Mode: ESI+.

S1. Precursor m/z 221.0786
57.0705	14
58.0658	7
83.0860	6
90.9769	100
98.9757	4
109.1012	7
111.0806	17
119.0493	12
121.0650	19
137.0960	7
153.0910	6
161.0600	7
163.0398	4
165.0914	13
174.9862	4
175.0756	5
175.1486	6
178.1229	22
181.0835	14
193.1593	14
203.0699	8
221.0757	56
Fragments with one fitting formula: 109.1012 C8H13+, 83.0860 C6H11+, 58.0658 C3H8N+, 57.0705 C4H9+. It comes off at 1.3 min.

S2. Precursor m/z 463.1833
69.0339	8 C4H5O+
71.0496	23 C4H7O+
75.0443	8 C3H7O2+
85.0288	100 C4H5O2+
86.0318	4
91.0576	8
97.0283	9 C5H5O2+
129.0550	28 C6H9O3+
137.0600	35 C8H9O2+
147.0653	10 C6H11O4+
157.0009	5
179.0705	8 C10H11O3+
203.0699	10 C12H11O3+
221.0817	9 C12H13O4+
359.0295	9
Likely Forsythoside E, CC1OC(OCC2OC(OCCc3ccc(O)c(O)c3)C(O)C(O)C2O)C(O)C(O)C1O or a close isomer (C20H30O12, [M+H]+). Class: Organooxygen compounds. Estimated probability 0.83. It comes off at 1.3 min.

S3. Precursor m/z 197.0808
55.0185	35 C3H3O+
79.0545	20 C6H7+
81.0337	8 C5H5O+
81.0701	27 C6H9+
83.0494	5 C5H7O+
91.0544	9 C7H7+
93.0701	21 C7H9+
95.0491	8 C6H7O+
95.0857	18 C7H11+
97.0649	9 C6H9O+
105.0700	41 C8H9+
107.0494	23 C7H7O+
107.0858	12 C8H11+
109.0650	49 C7H9O+
121.0651	17 C8H9O+
123.0806	52 C8H11O+
125.0598	22 C7H9O2+
131.9508	10
133.0649	72 C9H9O+
135.0442	16 C8H7O2+
135.0804	11 C9H11O+
137.0599	66 C8H9O2+
146.0603	23
149.0601	14 C9H9O2+
149.9617	10
151.0756	71 C9H11O2+
155.0705	51 C8H11O3+
161.0602	8 C10H9O2+
164.0710	16
167.0710	12 C9H11O3+
172.9779	10
174.9854	56
178.0864	100
179.0702	48 C10H11O3+
179.0897	15
197.0807	59 C10H13O4+ precursor
The ion is C10H13O4+. Estimated probability 0.99. It comes off at 1.3 min.

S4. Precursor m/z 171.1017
56.9653	4
67.0547	6 C5H7+
72.0448	7
79.0546	4 C6H7+
81.0702	46 C6H9+
84.9600	10
85.0650	28 C5H9O+
88.9528	9
89.0711	12
89.9401	4
93.0701	6 C7H9+
98.9754	5
107.0856	6 C8H11+
107.9507	4
109.0651	13 C7H9O+
111.0806	18 C7H11O+
121.0649	13 C8H9O+
125.0962	5 C8H13O+
127.0755	100 C7H11O2+
128.0790	8
128.9507	6
129.0548	9 C6H9O3+
130.9666	12
137.0181	4
146.9616	4
148.9772	29
153.0917	7 C9H13O2+
171.1016	9 C9H15O3+ precursor
Ion C9H15O3+, likely [M+H]+ of C9H14O3; structure open. Estimated probability 0.79. It comes off at 1.3 min.

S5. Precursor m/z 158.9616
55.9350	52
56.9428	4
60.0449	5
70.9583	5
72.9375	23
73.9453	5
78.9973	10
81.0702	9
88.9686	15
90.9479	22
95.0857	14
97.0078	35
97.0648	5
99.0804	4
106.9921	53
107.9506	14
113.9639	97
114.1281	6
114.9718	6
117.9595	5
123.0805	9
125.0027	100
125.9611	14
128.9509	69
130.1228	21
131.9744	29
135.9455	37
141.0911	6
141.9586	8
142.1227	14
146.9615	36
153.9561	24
Likely inorganic or metal-containing ion. Estimated probability 0.80. It comes off at 1.3 min.

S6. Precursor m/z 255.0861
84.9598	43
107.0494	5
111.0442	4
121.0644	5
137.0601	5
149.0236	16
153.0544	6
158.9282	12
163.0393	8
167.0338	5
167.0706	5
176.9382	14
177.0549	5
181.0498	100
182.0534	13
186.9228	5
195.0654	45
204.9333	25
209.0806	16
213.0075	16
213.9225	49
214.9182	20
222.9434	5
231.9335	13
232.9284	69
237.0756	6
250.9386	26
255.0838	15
Ion C12H15O6+, likely [M+H]+ of C12H14O6; structure open. Some main peaks are unassigned, so the spectrum may be mixed. It comes off at 1.3 min.

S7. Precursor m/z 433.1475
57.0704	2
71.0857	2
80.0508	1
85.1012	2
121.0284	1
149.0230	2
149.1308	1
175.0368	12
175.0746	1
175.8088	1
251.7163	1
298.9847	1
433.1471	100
Fragments with one fitting formula: 85.1012 C6H13+, 71.0857 C5H11+, 57.0704 C4H9+. Formula candidates: C20H26NaO9+ (75% of fragment height). It comes off at 1.4 min.

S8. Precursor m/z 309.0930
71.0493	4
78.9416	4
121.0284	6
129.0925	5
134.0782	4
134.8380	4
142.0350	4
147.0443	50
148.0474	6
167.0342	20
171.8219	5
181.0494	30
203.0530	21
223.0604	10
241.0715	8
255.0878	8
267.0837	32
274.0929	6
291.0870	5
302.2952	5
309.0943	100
Losses from the precursor: C2H2O to 267.0837. Formula candidates: C13H18NaO7+ (65% of fragment height). It comes off at 1.4 min.

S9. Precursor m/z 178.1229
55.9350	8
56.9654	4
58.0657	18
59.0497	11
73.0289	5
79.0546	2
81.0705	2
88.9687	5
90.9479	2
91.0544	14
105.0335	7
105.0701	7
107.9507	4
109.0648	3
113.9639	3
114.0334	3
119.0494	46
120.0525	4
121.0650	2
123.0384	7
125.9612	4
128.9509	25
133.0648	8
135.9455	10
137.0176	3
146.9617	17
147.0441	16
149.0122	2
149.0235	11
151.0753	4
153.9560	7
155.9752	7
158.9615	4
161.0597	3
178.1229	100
[M]+ of C11H16NO; best candidate, uncertain: trimethyl(phenacyl)azanium, C[N+](C)(C)CC(=O)c1ccccc1. It comes off at 1.4 min.

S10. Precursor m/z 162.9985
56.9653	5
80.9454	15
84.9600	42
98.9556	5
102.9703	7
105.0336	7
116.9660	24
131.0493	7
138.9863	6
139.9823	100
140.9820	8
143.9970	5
Likely inorganic or metal-containing ion. Estimated probability 0.80. It comes off at 1.4 min.

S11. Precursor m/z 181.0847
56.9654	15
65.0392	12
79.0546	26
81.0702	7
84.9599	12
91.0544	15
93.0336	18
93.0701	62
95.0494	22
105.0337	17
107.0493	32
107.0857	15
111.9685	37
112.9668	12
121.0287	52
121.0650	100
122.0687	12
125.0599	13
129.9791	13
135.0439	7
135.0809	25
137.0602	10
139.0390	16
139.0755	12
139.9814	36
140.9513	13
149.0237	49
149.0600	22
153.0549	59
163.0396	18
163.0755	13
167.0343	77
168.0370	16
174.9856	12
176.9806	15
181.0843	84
Losses from the precursor: C3H6 to 139.0390. Fragments with one fitting formula: 135.0809 C9H11O+, 107.0857 C8H11+, 93.0701 C7H9+, 91.0544 C7H7+, 81.0702 C6H9+, 79.0546 C6H7+, 65.0392 C5H5+. It comes off at 1.4 min.

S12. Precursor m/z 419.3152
57.0704	48 C4H9+
71.0859	100 C5H11+
85.1012	60 C6H13+
90.9767	7
132.8947	5
149.0238	82 C8H5O3+
151.0398	5 C8H7O3+
163.0393	5 C9H7O3+
164.0886	5
197.1144	5
372.3465	6
Ion C26H43O4+, likely [M+H]+ of C26H42O4; structure open. Estimated probability 0.96. It comes off at 1.5 min.
Candidates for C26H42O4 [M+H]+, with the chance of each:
Diisononyl phthalate, CC(C)CCCCCCOC(=O)c1ccccc1C(=O)OCCCCCCC(C)C, p=0.30
Bis(3,5,5-trimethylhexyl) phthalate, CC(CCOC(=O)c1ccccc1C(=O)OCCC(C)CC(C)(C)C)CC(C)(C)C, p=0.05
bis(2,4-dimethylheptyl) benzene-1,2-dicarboxylate, CCCC(C)CC(C)COC(=O)c1ccccc1C(=O)OCC(C)CC(C)CCC, p=0.03
none of these, p=0.62

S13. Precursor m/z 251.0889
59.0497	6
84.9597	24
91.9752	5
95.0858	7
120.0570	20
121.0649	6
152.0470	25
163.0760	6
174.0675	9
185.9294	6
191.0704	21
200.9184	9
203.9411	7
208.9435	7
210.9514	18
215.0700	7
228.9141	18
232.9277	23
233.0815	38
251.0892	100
Fragments with one fitting formula: 95.0858 C7H11+, 59.0497 C3H7O+. It comes off at 1.5 min.

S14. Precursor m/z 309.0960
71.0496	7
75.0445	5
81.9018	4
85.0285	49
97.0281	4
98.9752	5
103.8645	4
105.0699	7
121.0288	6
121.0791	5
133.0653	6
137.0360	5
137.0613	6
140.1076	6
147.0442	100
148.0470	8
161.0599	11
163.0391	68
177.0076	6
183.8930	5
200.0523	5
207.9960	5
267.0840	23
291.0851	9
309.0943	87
Losses from the precursor: C6H10O4 to 163.0391, C6H10O5 to 147.0442. Fragments with one fitting formula: 105.0699 C8H9+, 85.0285 C4H5O2+, 75.0445 C3H7O2+, 71.0496 C4H7O+. Formula candidates: C9H18N4O6P+ (79% of fragment height). It comes off at 1.6 min.

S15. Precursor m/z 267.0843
69.0339	4 C4H5O+
84.9603	3
97.0286	4 C5H5O2+
98.9842	6
102.9694	2
105.0337	39 C7H5O+
121.0648	4 C8H9O+
192.0399	6 C8H9NaO4+•
220.9068	3
239.0293	2
249.0754	5
267.0840	100 C11H16NaO6+ precursor
Ion formula probably C11H16NaO6+. This ion alone may not settle the call. Estimated probability 0.89. It comes off at 1.6 min.

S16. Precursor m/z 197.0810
73.0287	35 C3H5O2+
125.0598	35 C7H9O2+
137.0598	6 C8H9O2+
151.0391	100 C8H7O3+
151.0745	4 C9H11O2+
152.0425	10
179.0704	39 C10H11O3+
180.0739	5
197.0809	17 C10H13O4+ precursor
[M+H]+ of C10H12O4; best candidate, uncertain: beta-Hydroxypropiovanillone, COc1cc(C(=O)CCO)ccc1O. Estimated probability 0.56. It comes off at 1.8 min.
Candidates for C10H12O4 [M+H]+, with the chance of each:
beta-Hydroxypropiovanillone, COc1cc(C(=O)CCO)ccc1O, p=0.56
3-hydroxy-1-(3-hydroxy-4-methoxyphenyl)propan-1-one, COc1ccc(C(=O)CCO)cc1O, p=0.03
none of these, p=0.41

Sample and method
MS platform: Q Exactive
Sample: run type: medium control; material: bedding
Project: ONR RatStudy
Repository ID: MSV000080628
